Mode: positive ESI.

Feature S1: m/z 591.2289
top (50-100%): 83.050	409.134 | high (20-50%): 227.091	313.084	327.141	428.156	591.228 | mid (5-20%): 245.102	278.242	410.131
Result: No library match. Tentative formulas, best first: C28H39N4O6S2+ (score 0.16, explains 96%). It comes off at 6.5 min.

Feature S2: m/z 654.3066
top (50-100%): 654.300 [C39H44NO8+ (precursor)] | high (20-50%): 163.074 [C10H11O2+] | mid (5-20%): 145.063	147.078	469.200 [C30H29O5+]	599.716	611.244 | low (0-5%): 177.088	361.236 [C22H33O4+]	599.704
Result: C39H44NO8+; most likely C39H40O8 as [M+NH4]+. No structure assigned. This scan alone may not settle the call. Estimated probability 0.84. It comes off at 6.5 min.

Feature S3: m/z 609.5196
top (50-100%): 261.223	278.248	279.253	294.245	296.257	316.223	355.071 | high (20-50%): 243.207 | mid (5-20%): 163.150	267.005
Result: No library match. No formula scored well. It comes off at 6.4 min.

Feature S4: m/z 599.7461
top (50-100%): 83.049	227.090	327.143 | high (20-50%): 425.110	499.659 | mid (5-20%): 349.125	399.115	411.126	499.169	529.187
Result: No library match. No formula scored well. It comes off at 6.5 min.

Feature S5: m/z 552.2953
top (50-100%): 163.075 [C10H11O2+] | high (20-50%): 107.049 [C7H7O+]	133.064 [C9H9O+]	145.065 [C10H9O+]	181.087 [C10H13O3+] | mid (5-20%): 105.070 [C8H9+]	121.066 [C8H9O+]	147.083	177.090 [C11H13O2+]	325.144 [C20H21O4+]
Result: Tentative composition C32H42NO7+. Estimated probability 0.80. It comes off at 6.4 min.

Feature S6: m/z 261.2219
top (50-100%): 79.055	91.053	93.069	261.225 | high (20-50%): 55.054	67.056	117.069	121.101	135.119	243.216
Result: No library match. Tentative formulas, best first: C18H29O+ (score 0.66, explains 75%). Assuming C18H29O+: fragment formulas: 135.119 C10H15+, 121.101 C9H13+, 117.069 C9H9+, 93.069 C7H9+, 91.053 C7H7+, 79.055 C6H7+, 67.056 C5H7+, 55.054 C4H7+. It comes off at 6.4 min.

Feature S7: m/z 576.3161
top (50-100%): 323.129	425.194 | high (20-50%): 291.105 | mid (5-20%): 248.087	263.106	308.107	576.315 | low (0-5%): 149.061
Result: Tentative composition C31H46NO9+. Much of the strong signal is not assigned to this ion. It comes off at 6.4 min.

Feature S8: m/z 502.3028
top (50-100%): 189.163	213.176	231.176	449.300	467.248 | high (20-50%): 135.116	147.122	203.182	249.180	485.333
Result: Tentative composition C25H44NO9+. This scan alone may not settle the call. It comes off at 6.5 min.

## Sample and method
Source given for the study: unidentified soil organisms
MS platform: TripleTOF 5600
Sample: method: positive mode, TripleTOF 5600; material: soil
Project: Nitrogen deposition soil samples
